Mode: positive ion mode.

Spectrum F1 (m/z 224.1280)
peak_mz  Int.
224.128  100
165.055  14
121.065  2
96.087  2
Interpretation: Best ion formula, uncertain: C12H18NO3+. This scan alone may not settle the call. Retention 5.4 min.
Fragment ions: 224.128 C12H18NO3+ (precursor); 165.055 C9H9O3+; 121.065 C8H9O+

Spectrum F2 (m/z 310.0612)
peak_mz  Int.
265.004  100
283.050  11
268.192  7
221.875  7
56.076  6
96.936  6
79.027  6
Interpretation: Losses from the precursor: HCN to 283.050. Retention 6.2 min.

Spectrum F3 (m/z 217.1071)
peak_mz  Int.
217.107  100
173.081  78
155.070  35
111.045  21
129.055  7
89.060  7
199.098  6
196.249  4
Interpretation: Best ion formula, uncertain: C10H17O5+. This scan alone may not settle the call. Retention 6.0 min.
Ranked candidates: bis(2-hydroxyethyl) hexanedioate, O=C(CCCCC(=O)OCCO)OCCO as [M+H-H2O]+ 0.09; Lactone G (AA-DEG), O=C1CCCCC(=O)OCCOCCO1 as [M+H]+ 0.09; 6-[2-(2-hydroxyethoxy)ethoxy]-6-oxohexanoic acid, O=C(O)CCCCC(=O)OCCOCCO as [M+H-H2O]+ 0.06; other 0.76
Fragment ions: 217.107 C10H17O5+ (precursor); 173.081 C8H13O4+; 155.070 C8H11O3+; 129.055 C6H9O3+; 111.045 C6H7O2+; 89.060 C4H9O2+

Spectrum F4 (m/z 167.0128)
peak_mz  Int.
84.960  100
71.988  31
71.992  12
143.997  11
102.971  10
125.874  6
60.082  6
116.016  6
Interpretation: Reads as inorganic or metal-containing ion. Retention 4.8 min.

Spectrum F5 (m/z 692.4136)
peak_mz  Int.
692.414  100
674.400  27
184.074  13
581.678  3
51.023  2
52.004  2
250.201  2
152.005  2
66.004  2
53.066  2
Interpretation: Losses from the precursor: H2O to 674.400. Low-mass fragments fit 51.023 C4H3+. Retention 5.6 min.

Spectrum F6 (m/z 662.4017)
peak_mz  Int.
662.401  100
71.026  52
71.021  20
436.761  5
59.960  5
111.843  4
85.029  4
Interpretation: Best ion formula, uncertain: C33H57N3NaO9+. Retention 7.0 min.

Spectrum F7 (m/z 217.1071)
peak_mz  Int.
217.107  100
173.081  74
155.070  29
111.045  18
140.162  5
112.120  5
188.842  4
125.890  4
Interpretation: [M+H]+ of C10H16O5; a weak lead is Lactone G (AA-DEG), O=C1CCCCC(=O)OCCOCCO1 or something close to it. Retention 5.5 min.
Ranked candidates: Lactone G (AA-DEG), O=C1CCCCC(=O)OCCOCCO1 as [M+H]+ 0.32; bis(2-hydroxyethyl) hexanedioate, O=C(CCCCC(=O)OCCO)OCCO as [M+H-H2O]+ 0.07; 6-[2-(2-hydroxyethoxy)ethoxy]-6-oxohexanoic acid, O=C(O)CCCCC(=O)OCCOCCO as [M+H-H2O]+ 0.06; other 0.55
Fragment ions: 217.107 C10H17O5+ (precursor); 173.081 C8H13O4+; 155.070 C8H11O3+; 111.045 C6H7O2+

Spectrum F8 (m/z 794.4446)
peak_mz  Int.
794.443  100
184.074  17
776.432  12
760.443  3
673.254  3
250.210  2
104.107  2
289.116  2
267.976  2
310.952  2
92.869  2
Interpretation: Losses from the precursor: H2O to 776.432. Low-mass fragments fit 104.107 C5H14NO+. Retention 5.3 min.

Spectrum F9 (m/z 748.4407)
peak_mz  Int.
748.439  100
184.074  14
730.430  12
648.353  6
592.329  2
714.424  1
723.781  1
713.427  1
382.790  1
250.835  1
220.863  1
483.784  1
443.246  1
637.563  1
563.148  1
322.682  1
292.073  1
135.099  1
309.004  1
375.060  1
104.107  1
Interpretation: Losses from the precursor: H2O to 730.430. Low-mass fragments fit 104.107 C5H14NO+. Retention 6.8 min.

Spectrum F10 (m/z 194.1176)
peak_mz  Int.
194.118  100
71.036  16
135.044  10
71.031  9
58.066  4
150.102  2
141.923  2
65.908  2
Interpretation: Best ion formula, uncertain: C11H16NO2+. Retention 6.6 min.

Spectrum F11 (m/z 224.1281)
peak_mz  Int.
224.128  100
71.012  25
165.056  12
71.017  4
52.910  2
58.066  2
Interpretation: Best ion formula, uncertain: C12H18NO3+. This scan alone may not settle the call. Retention 6.8 min.
Fragment ions: 224.128 C12H18NO3+ (precursor); 165.056 C9H9O3+; 71.012 C3H3O2+; 58.066 C3H8N+

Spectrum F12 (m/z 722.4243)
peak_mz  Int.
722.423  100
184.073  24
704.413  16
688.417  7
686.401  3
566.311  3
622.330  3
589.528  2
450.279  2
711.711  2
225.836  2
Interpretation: Losses from the precursor: H2O to 704.413, 2 H2O to 686.401. Retention 6.9 min.

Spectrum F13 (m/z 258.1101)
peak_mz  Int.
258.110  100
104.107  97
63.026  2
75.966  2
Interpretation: Best ion formula, uncertain: C8H21NO6P+. This scan alone may not settle the call. Retention 6.0 min.
Fragment ions: 258.110 C8H21NO6P+ (precursor); 104.107 C5H14NO+

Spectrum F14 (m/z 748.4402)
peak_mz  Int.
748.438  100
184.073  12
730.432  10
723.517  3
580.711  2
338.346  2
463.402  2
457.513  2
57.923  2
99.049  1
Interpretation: Formula candidates: C42H63NNaO9+ 0.14. Retention 5.6 min.

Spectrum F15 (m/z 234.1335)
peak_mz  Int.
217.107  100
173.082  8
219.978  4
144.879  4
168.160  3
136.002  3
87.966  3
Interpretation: [M+NH4]+ of C10H16O5, probably Lactone G (AA-DEG), O=C1CCCCC(=O)OCCOCCO1. This scan alone may not settle the call. Retention 6.9 min.
Ranked candidates for C10H16O5 [M+NH4]+: Lactone G (AA-DEG), O=C1CCCCC(=O)OCCOCCO1 0.80; other 0.20
Fragment ions: 217.107 C10H17O5+

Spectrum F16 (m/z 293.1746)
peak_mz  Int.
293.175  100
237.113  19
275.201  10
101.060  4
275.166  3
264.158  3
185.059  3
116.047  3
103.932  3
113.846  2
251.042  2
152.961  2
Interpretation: Best ion formula, uncertain: C17H25O4+. This scan alone may not settle the call. Retention 4.8 min.

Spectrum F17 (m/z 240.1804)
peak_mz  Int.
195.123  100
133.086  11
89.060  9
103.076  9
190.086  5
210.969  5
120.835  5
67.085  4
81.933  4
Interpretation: C10H26NO5+; most likely C10H22O5 as [M+NH4]+. No structure assigned. Retention 7.0 min.
Ranked candidates for C10H22O5 [M+NH4]+: 3,6,9,12-Tetraoxatetradecan-1-ol, CCOCCOCCOCCOCCO 0.35; other 0.65
Fragment ions: 195.123 C8H19O5+; 103.076 C5H11O2+; 89.060 C4H9O2+

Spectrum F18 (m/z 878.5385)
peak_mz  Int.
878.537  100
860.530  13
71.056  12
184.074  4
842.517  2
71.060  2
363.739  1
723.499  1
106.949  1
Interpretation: Losses from the precursor: 2 H2O to 842.517. Low-mass fragments fit 71.060 C3H7N2+. Retention 4.9 min.

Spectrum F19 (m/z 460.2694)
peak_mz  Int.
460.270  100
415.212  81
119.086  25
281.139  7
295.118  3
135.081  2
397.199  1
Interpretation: Best ion formula, uncertain: C26H38NO6+. Retention 5.3 min.
Fragment ions: 460.270 C26H38NO6+ (precursor); 415.212 C24H31O6+; 281.139 C15H21O5+; 119.086 C9H11+

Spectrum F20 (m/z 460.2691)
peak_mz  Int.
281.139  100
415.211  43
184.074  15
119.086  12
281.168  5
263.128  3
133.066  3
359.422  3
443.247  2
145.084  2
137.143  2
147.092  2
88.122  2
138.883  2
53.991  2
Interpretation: Best ion formula, uncertain: C26H38NO6+. Retention 7.1 min.
Fragment ions: 415.211 C24H31O6+; 281.139 C15H21O5+; 119.086 C9H11+

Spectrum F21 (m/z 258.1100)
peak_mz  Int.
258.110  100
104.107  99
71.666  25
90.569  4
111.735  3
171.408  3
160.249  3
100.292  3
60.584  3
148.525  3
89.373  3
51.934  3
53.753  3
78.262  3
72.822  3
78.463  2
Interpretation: Best ion formula, uncertain: C8H21NO6P+. This scan alone may not settle the call. Retention 6.8 min.
Fragment ions: 258.110 C8H21NO6P+ (precursor); 104.107 C5H14NO+

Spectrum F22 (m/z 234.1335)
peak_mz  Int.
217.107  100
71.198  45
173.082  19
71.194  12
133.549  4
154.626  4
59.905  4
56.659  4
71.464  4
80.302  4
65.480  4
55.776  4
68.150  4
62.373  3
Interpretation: Tentatively Lactone G (AA-DEG), O=C1CCCCC(=O)OCCOCCO1 (C10H16O5, [M+NH4]+). This scan alone may not settle the call. Retention 5.5 min.
Ranked candidates for C10H16O5 [M+NH4]+: Lactone G (AA-DEG), O=C1CCCCC(=O)OCCOCCO1 0.66; other 0.34
Fragment ions: 217.107 C10H17O5+; 173.082 C8H13O4+

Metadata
Acquired on: Q Exactive
Preparation in this study: Mouse whole brain chloroform lipid extract diluted 3x; reverse phase LC, Q Exactive, positive electrospray, MS/MS with inclusion list at several collision energies.
Sample metadata: material: lipid standard mix; run type: standard
Data set: MetaboLights MTBLS378 - GNPS FDR-controlled metabolite annotation for high-resolution imaging mass spectrometry imaging MS (LC-MS assay)
Tags: GNPS Metabolomics MetaboLights
